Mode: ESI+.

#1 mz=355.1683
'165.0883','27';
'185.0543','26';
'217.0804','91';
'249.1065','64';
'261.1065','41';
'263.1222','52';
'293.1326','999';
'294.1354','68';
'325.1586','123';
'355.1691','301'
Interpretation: Ion formula probably C12H24N6NaO5+. Observed at 3.3 min.
Peaks: 249.1065 = C8H14N6NaO2+; 263.1222 = C9H16N6NaO2+; 293.1326 = C10H18N6NaO3+; 325.1586 = C11H22N6NaO4+; 355.1691 = C12H24N6NaO5+ (precursor)
Structure candidates for C12H24N6O5 [M+Na]+, most likely first: COCN(COC)c1nc(NCO)nc(N(COC)COC)n1, p=0.20; COCNc1nc(N(CO)COC)nc(N(COC)COC)n1, p=0.15; something else, p=0.65

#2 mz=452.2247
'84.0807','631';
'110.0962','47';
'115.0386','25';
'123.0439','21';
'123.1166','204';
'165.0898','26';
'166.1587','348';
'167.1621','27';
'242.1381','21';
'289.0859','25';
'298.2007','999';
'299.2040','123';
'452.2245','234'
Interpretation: Tentatively COC(=O)CCC(=O)OCCN1C(C)(C)CC(OC(=O)CCC(=O)OC)CC1(C)C (C21H35NO8, [M+Na]+). Observed at 3.3 min.
Peaks: 84.0807 = C5H10N+; 110.0962 = C7H12N+; 123.1166 = C9H15+; 166.1587 = C11H20N+; 298.2007 = C16H28NO4+; 452.2245 = C21H35NNaO8+ (precursor)
Structure candidates for C21H35NO8 [M+Na]+, most likely first: COC(=O)CCC(=O)OCCN1C(C)(C)CC(OC(=O)CCC(=O)OC)CC1(C)C, p=0.52; something else, p=0.48

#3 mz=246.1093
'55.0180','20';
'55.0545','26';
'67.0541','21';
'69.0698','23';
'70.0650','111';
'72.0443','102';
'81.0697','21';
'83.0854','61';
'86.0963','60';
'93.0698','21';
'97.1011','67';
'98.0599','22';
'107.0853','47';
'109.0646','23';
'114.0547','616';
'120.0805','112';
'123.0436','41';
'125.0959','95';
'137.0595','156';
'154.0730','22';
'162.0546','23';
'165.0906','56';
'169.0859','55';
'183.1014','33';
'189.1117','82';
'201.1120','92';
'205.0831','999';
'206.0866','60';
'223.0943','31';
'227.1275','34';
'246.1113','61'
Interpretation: Ion formula probably C12H17NNaO3+. Observed at 3.4 min.
Peaks: 70.0650 = C4H8N+; 72.0443 = C3H6NO+; 83.0854 = C6H11+; 86.0963 = C5H12N+; 97.1011 = C7H13+; 107.0853 = C8H11+; 114.0547 = C5H8NO2+; 120.0805 = C8H10N+; 123.0436 = C7H7O2+; 125.0959 = C8H13O+; 137.0595 = C8H9O2+; 165.0906 = C10H13O2+; 169.0859 = C9H13O3+; 205.0831 = C10H14NaO3+; 246.1113 = C12H17NNaO3+ (precursor)
Structure candidates for C12H17NO3 [M+Na]+, most likely first: Bucetin, CCOc1ccc(NC(=O)CC(C)O)cc1, p=0.36; N-[(4-hydroxy-3-methoxyphenyl)methyl]butanamide, CCCC(=O)NCc1ccc(O)c(OC)c1, p=0.04; something else, p=0.60

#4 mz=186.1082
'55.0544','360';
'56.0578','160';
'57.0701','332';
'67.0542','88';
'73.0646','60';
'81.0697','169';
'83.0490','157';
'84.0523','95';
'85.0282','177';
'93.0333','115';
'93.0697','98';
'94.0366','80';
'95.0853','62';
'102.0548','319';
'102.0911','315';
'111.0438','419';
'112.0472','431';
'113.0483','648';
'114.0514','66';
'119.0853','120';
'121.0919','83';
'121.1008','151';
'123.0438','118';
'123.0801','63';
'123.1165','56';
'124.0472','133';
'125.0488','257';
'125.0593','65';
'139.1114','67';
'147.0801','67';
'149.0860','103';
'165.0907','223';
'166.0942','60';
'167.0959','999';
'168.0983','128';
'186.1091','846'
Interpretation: Low-mass fragments fit 139.1114 C9H15O+, 123.1165 C9H15+, 102.0911 C5H12NO+, 73.0646 C4H9O+. Observed at 3.4 min.

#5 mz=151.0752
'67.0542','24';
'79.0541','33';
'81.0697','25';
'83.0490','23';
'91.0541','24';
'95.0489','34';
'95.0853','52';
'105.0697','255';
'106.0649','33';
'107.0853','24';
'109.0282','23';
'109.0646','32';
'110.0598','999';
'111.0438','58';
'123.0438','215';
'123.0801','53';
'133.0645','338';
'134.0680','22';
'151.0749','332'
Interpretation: The ion is C9H11O2+. Observed at 3.4 min.

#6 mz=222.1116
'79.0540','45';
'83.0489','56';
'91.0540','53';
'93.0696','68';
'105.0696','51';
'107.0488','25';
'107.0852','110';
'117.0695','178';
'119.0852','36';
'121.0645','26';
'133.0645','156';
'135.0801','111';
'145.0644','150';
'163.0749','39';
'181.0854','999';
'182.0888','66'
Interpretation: Ion formula probably C12H16NO3+. This scan alone may not settle the call. Observed at 3.4 min.
Peaks: 79.0540 = C6H7+; 83.0489 = C5H7O+; 91.0540 = C7H7+; 93.0696 = C7H9+; 105.0696 = C8H9+; 107.0852 = C8H11+; 117.0695 = C9H9+; 133.0645 = C9H9O+; 135.0801 = C9H11O+; 145.0644 = C10H9O+; 181.0854 = C10H13O3+

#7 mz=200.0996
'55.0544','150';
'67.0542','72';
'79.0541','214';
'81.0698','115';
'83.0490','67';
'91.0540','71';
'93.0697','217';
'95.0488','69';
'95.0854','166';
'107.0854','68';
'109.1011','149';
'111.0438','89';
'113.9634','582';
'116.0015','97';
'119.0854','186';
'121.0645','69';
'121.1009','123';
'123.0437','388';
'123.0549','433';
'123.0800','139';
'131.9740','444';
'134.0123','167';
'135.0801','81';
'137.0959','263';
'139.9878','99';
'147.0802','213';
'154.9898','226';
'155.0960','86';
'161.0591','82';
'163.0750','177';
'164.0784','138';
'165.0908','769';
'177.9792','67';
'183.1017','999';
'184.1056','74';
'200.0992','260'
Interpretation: Neutral losses: 2 H2O to 164.0784. Observed at 3.4 min.

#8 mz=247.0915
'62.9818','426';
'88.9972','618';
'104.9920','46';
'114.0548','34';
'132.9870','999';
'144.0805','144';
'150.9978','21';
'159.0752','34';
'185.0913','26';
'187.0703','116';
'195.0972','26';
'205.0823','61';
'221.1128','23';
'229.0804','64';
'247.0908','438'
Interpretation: Neutral losses: C2H4O2 to 187.0703. Low-mass fragments fit 144.0805 C10H10N+. Observed at 3.5 min.

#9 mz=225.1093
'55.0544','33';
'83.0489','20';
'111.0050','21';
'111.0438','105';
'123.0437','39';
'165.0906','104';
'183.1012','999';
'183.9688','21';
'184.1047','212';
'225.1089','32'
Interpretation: Ion formula probably C10H18NaO4+. This spectrum alone may not be enough to confirm it. Observed at 3.5 min.
Peaks: 111.0438 = C6H7O2+; 165.0906 = C10H13O2+; 183.1012 = C10H15O3+; 225.1089 = C10H18NaO4+ (precursor)

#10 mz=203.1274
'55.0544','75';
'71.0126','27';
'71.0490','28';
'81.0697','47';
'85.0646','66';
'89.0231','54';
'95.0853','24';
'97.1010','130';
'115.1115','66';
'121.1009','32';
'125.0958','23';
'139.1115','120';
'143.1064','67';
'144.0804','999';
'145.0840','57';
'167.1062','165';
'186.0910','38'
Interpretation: Likely formula C10H18O4 ([M+H]+, ion C10H19O4+). Some main peaks are unassigned, so the spectrum may be mixed. Observed at 3.5 min.

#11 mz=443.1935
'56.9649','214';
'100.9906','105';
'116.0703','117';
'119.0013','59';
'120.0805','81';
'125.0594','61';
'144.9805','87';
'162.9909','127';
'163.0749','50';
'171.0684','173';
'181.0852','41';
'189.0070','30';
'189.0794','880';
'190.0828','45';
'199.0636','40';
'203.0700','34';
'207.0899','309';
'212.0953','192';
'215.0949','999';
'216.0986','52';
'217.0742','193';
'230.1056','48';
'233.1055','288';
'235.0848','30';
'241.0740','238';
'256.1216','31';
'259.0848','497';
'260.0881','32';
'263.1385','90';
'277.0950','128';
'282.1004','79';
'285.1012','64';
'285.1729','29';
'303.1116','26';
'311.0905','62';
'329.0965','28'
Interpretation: Reads as calcium adduct ion (CaC18H33N3O7+). Observed at 3.5 min.

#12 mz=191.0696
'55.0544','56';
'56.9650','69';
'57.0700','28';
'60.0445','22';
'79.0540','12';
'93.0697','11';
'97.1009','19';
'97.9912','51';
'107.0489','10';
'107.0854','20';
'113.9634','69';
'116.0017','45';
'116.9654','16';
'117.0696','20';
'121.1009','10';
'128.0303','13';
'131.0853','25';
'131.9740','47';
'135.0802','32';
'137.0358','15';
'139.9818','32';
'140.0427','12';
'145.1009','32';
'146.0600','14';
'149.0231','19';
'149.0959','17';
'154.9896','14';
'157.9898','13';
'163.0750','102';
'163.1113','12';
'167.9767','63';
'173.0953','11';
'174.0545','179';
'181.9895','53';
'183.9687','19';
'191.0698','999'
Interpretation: Ion formula probably C11H11O3+. This scan alone may not settle the call. Observed at 3.5 min.

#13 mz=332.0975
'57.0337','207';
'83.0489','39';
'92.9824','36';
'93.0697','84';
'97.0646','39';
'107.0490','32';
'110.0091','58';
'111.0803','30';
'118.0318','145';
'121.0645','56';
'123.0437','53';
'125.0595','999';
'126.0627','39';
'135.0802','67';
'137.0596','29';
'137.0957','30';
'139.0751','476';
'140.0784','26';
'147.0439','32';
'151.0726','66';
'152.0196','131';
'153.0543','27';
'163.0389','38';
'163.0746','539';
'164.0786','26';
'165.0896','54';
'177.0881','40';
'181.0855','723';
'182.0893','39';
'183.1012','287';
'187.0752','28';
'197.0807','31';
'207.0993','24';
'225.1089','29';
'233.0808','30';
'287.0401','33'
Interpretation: Low-mass fragments fit 125.0595 C7H9O2+, 123.0437 C7H7O2+, 121.0645 C8H9O+, 93.0697 C7H9+, 57.0337 C3H5O+. Tentative formulas, best first: C14H22NO4S2+ (86% of fragment height). Observed at 3.5 min.

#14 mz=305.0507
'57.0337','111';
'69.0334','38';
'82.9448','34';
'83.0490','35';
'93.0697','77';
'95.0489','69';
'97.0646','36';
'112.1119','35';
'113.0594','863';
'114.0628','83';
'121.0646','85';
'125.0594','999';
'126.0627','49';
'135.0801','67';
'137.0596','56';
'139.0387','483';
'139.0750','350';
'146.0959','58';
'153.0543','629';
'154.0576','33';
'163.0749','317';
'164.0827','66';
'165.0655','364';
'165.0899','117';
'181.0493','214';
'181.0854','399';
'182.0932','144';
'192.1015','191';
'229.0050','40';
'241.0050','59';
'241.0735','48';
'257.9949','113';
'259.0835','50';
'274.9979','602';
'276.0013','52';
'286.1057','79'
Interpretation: Low-mass fragments fit 139.0387 C7H7O3+, 113.0594 C6H9O2+, 95.0489 C6H7O+, 93.0697 C7H9+, 57.0337 C3H5O+. Tentative formulas, best first: C12H17O5S2+ (70% of fragment height). Observed at 3.5 min.

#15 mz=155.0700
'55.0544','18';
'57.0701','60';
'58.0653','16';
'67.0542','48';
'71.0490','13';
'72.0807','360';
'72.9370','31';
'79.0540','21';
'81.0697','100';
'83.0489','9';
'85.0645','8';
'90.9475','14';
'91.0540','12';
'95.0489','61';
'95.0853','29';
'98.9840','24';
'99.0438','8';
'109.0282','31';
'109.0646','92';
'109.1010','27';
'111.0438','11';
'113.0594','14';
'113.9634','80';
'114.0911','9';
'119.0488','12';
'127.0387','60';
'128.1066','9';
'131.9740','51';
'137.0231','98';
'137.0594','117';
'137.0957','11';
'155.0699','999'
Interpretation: Likely formula C8H10O3 ([M+H]+, ion C8H11O3+). Observed at 3.5 min.

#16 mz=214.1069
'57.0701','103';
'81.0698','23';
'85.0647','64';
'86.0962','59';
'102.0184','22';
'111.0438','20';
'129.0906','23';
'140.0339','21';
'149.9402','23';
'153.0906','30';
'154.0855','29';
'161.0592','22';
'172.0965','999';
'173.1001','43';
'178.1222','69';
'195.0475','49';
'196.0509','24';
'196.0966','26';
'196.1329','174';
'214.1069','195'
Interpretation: Likely formula C10H15NO4 ([M+H]+, ion C10H16NO4+). Observed at 3.5 min.
Peaks: 57.0701 = C4H9+; 85.0647 = C5H9O+; 86.0962 = C5H12N+; 172.0965 = C8H14NO3+; 214.1069 = C10H16NO4+ (precursor)

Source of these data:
Sample origin: Alternaria
Acquired on: Q Exactive
Study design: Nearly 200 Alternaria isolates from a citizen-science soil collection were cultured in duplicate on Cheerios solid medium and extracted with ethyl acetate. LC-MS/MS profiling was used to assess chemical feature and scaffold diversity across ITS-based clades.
Material: fungal culture extract
Extract: ethyl acetate
Time: 3 weeks
Method: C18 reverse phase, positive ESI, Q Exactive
Data set: Chemical and Genetic Fungal Diversity
